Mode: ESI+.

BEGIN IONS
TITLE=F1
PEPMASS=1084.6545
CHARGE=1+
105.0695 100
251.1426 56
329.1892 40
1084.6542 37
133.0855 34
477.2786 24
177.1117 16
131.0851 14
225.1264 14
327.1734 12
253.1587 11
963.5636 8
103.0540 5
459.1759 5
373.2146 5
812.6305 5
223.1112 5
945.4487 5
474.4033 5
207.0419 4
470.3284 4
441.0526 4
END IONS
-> Fragments with one fitting formula: 131.0851 C10H11+, 105.0695 C8H9+, 103.0540 C8H7+. Retention 1.9 min. Energy setting: 35.

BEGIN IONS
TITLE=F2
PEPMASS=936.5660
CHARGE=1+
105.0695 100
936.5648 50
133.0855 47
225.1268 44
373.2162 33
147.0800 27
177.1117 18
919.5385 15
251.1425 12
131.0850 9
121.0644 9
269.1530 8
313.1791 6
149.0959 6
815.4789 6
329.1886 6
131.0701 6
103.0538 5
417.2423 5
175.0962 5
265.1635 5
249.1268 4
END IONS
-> Precursor loses NH3 to 919.5385. Fragments with one fitting formula: 149.0959 C10H13O+, 131.0850 C10H11+, 131.0701 C6H11O3+, 121.0644 C8H9O+, 105.0695 C8H9+, 103.0538 C8H7+. Retention 1.9 min. Energy setting: 35.

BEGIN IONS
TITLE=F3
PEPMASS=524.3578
89.0594 100
133.0855 64
71.0853 29 C5H11+
87.0437 20 C4H7O2+
177.1119 18
73.0283 16 C3H5O2+
121.0644 16 C8H9O+
165.0906 13 C10H13O2+
102.0673 12
85.1009 11 C6H13+
283.1728 9
199.1251 9
443.3504 8
100.0749 8 C5H10NO+
277.9597 8
155.9583 7
END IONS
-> Best ion formula, uncertain: C29H50NO7+. This spectrum alone may not be enough to confirm it. Confidence 0.73. The spectrum may be mixed. Retention 2.0 min. Energy setting: 35.

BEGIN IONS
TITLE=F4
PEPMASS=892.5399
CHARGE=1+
105.0694 100 C8H9+
225.1268 61 C16H17O+
133.0854 52
892.5406 40 precursor
373.2164 31 C26H29O2+
147.0800 27 C10H11O+
177.1117 21
875.5141 20 C48H75O14+
121.0644 12 C8H9O+
131.0850 12 C10H11+
269.1532 11 C18H21O2+
771.4515 10 C40H67O14+
251.1425 9 C18H19O+
149.0956 8 C10H13O+
221.1379 7
223.1114 6 C16H15O+
329.1893 6 C24H25O+
313.1793 6 C20H25O3+
131.0698 5 C6H11O3+
249.1269 5 C18H17O+
175.0960 5 C8H15O4+
417.2424 5 C28H33O3+
END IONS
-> Best ion formula, uncertain: C48H78NO14+. Confidence 0.59. Retention 1.9 min. Energy setting: 35.
Structure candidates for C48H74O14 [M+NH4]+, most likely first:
- CC(c1ccccc1)c1ccc(OCCOCCOCCOCCOCCOCCOCCOCCOCCOCCOCCOCCOCCO)c(C(C)c2ccccc2)c1 23%
- something else 77%

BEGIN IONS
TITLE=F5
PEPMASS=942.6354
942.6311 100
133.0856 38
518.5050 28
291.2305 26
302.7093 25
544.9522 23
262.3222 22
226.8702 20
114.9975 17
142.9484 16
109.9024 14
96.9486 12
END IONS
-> Best ion formula, uncertain: C47H92NO17+. A better scan would help confirm this. Retention 2.0 min. Energy setting: 35.

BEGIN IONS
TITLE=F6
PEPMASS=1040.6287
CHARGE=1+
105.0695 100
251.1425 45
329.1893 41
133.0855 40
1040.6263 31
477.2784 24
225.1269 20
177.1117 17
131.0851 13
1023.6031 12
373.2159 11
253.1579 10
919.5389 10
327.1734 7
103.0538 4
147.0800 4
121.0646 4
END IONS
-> Precursor loses NH3 to 1023.6031. Fragments with one fitting formula: 131.0851 C10H11+, 105.0695 C8H9+. Retention 2.0 min. Energy setting: 35.

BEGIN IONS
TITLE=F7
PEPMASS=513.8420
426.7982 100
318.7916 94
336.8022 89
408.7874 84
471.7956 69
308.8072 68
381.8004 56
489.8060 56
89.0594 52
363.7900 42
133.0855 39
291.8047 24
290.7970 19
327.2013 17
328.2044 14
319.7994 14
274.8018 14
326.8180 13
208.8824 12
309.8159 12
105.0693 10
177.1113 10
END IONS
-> Likely inorganic or metal-containing ion. Confidence 0.65. Retention 1.9 min. Energy setting: 35.

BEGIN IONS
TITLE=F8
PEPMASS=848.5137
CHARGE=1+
105.0695 100 C8H9+
225.1270 56 C16H17O+
133.0855 47
848.5145 40 precursor
89.0593 33
373.2168 32
147.0800 31 C10H11O+
177.1118 26
831.4888 21 C46H71O13+
727.4264 15
269.1533 11 C18H21O2+
121.0644 10 C8H9O+
131.0851 10 C10H11+
251.1426 8 C18H19O+
149.0956 6 C10H13O+
221.1378 6
249.1269 5 C18H17O+
313.1790 5 C20H25O3+
329.1891 4 C24H25O+
103.0538 4 C8H7+
223.1111 4 C16H15O+
175.0960 4 C8H15O4+
END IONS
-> Best ion formula, uncertain: C46H74NO13+. Confidence 0.56. Retention 1.9 min. Energy setting: 35.

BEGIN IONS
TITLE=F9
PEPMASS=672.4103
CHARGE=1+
105.0696 100 C8H9+
89.0594 45
133.0856 45
551.3209 37 C30H47O9+
225.1269 28 C16H17O+
121.0645 21 C8H9O+
655.3826 20 C38H55O9+
147.0801 19 C10H11O+
177.1118 18
373.2165 14
269.1529 13 C18H21O2+
131.0852 8 C10H11+
447.2591 8 C22H39O9+
672.4088 7 precursor
87.0438 6 C4H7O2+
313.1794 6 C20H25O3+
165.0906 5 C10H13O2+
149.0957 4 C10H13O+
END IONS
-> Best ion formula, uncertain: C38H58NO9+. A better scan would help confirm this. Confidence 0.73. Retention 2.0 min. Energy setting: 35.
Structure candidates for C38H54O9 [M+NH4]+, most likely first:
- CC(OCCOCCOCCOCCOCCOCCOCCOCCOc1ccc(C(C)c2ccccc2)cc1)c1ccccc1 (in silico) 10%
- something else 90%

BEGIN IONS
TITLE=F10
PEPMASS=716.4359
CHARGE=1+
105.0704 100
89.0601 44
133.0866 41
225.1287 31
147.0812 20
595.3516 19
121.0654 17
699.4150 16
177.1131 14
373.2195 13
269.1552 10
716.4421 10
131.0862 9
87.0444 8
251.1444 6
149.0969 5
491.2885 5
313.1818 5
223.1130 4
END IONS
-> Fragments with one fitting formula: 89.0601 C4H9O2+, 87.0444 C4H7O2+. Retention 2.0 min. Energy setting: 35.

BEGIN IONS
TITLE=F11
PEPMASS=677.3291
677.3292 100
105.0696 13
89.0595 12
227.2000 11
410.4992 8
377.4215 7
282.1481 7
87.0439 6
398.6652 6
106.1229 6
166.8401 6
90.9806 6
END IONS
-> The ion is C34H54KO11+. Another ion of the same compound would help confirm this. Retention 1.9 min. Energy setting: 35.

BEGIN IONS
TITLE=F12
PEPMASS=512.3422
89.0594 100 C4H9O2+
133.0856 74
327.2008 71 C14H31O8+
495.3888 28
177.1117 27 C8H17O4+
227.2001 21 C14H27O2+
85.1009 13 C6H13+
71.0853 11 C5H11+
239.1490 5 C10H23O6+
283.1747 5 C12H27O7+
END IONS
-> Best ion formula, uncertain: C24H50NO10+. Confidence 0.67. The spectrum may be mixed. Retention 2.0 min. Energy setting: 35.

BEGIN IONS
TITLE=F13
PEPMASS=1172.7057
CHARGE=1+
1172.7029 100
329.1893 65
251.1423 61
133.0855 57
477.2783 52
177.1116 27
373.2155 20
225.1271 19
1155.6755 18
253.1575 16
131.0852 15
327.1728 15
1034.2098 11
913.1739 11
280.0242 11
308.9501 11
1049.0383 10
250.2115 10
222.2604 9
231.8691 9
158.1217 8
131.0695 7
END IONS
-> Precursor loses NH3 to 1155.6755. Fragments with one fitting formula: 131.0852 C10H11+. Retention 1.9 min. Energy setting: 35.

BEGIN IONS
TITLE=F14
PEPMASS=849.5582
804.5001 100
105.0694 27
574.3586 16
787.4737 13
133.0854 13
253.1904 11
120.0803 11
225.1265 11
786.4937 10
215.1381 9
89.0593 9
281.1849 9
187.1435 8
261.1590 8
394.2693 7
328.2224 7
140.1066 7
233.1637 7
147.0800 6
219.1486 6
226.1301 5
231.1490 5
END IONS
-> Precursor loses C2H7N to 804.5001. Fragments with one fitting formula: 140.1066 C8H14NO+, 120.0803 C8H10N+, 105.0694 C8H9+, 89.0593 C4H9O2+. The spectrum may be mixed. Retention 2.0 min. Energy setting: 35.

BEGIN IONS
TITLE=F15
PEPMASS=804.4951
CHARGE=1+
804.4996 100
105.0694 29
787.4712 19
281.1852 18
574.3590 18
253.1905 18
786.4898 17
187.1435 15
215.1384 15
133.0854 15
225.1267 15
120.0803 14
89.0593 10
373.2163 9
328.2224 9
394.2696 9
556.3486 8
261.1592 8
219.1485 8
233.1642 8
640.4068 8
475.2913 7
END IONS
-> Fragments with one fitting formula: 120.0803 C8H10N+, 105.0694 C8H9+, 89.0593 C4H9O2+. Retention 2.0 min. Energy setting: 35.

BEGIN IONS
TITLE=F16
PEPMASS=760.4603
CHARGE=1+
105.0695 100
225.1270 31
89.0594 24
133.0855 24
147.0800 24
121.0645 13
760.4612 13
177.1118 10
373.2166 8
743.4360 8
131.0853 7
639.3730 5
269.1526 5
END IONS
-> Fragments with one fitting formula: 131.0853 C10H11+, 121.0645 C8H9O+, 105.0695 C8H9+, 89.0594 C4H9O2+. Retention 2.0 min. Energy setting: 35.

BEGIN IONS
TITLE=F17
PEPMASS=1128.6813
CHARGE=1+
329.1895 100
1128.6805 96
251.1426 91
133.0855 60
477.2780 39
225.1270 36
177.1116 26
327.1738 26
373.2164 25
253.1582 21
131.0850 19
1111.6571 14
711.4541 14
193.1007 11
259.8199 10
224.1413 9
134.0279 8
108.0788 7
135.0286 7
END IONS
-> Fragments with one fitting formula: 131.0850 C10H11+. Retention 2.0 min. Energy setting: 35.

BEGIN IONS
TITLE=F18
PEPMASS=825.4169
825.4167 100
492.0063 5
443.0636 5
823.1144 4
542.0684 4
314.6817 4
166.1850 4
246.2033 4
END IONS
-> Best ion formula, uncertain: C44H66KO12+. Another ion of the same compound would help confirm this. Retention 1.9 min. Energy setting: 35.

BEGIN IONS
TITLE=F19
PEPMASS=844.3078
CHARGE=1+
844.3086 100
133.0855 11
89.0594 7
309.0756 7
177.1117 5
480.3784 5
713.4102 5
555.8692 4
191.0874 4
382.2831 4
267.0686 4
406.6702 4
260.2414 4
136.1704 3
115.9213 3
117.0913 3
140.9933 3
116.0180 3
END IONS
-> Fragments with one fitting formula: 117.0913 C6H13O2+, 89.0594 C4H9O2+. Retention 1.9 min. Energy setting: 35.

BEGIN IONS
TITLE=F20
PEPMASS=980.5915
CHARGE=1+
105.0696 100 C8H9+
980.5941 57 precursor
225.1271 57 C16H17O+
133.0856 54
373.2171 34 C24H32KN+•
147.0801 27 C10H11O+
177.1119 24 C8H17O4+
963.5662 17 C47H88KO17+
131.0852 14 C10H11+
251.1427 9 C18H19O+
121.0644 9 C8H9O+
269.1531 9 C18H21O2+
963.6628 7
329.1895 6 C24H25O+
131.0699 6 C6H11O3+
859.5039 6
327.1743 6 C24H23O+
175.0961 6 C8H15O4+
149.0958 5 C10H13O+
221.1380 5 C10H21O5+
313.1798 5 C20H25O3+
249.1270 5 C18H17O+
END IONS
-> Best ion formula, uncertain: C47H91KNO17+. Another ion of the same compound would help confirm this. Confidence 0.60. Retention 1.9 min. Energy setting: 35.

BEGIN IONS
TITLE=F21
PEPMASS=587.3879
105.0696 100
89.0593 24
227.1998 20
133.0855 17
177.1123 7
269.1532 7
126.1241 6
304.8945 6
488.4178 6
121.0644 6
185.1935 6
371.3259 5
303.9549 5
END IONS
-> Fragments with one fitting formula: 121.0644 C8H9O+, 105.0696 C8H9+, 89.0593 C4H9O2+. Formula candidates: C30H55N2O9+, score 0.13. The spectrum may be mixed. Retention 1.9 min. Energy setting: 35.

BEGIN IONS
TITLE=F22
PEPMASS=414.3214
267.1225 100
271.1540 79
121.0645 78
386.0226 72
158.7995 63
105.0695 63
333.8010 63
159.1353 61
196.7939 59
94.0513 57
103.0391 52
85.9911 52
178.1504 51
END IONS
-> Best ion formula, uncertain: C23H44NO5+. A better scan would help confirm this. Retention 2.0 min. Energy setting: 35.

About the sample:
Organism: Homo sapiens
MS platform: Obitrap ID-X Tribrid
Clinical group: deceased body donor
Material: tibial bone
Time: 219 days post-mortem
Method: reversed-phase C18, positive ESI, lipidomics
Decomposition stage: Skeletonised
Data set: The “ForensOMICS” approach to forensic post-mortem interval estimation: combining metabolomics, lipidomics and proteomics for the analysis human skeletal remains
